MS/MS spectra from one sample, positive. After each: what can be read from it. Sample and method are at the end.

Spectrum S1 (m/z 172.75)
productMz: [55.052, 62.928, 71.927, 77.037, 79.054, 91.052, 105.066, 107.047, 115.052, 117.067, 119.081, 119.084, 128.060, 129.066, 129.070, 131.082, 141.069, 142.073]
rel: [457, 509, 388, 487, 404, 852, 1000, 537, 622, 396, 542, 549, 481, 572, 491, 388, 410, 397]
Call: Not annotated. Eluted at 1715 s.

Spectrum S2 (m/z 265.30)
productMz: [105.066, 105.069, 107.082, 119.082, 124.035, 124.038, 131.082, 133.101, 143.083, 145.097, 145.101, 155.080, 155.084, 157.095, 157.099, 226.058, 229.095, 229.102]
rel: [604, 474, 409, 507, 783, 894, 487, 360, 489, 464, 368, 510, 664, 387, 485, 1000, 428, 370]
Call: No confident match or formula. Eluted at 1715 s.

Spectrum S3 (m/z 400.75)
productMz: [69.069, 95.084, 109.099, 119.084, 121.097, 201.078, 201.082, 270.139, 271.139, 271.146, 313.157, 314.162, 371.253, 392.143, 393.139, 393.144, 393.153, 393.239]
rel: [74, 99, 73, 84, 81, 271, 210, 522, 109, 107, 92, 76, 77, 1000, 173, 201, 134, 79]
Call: Low-mass fragments fit 121.097 C4H13N2O2+. Eluted at 1714 s.

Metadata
Species named by the depositors: Water
Method: in-house method, reversed-phase LC-HRMS
Material: river water passive sampler extract
Keywords: Network
Accession: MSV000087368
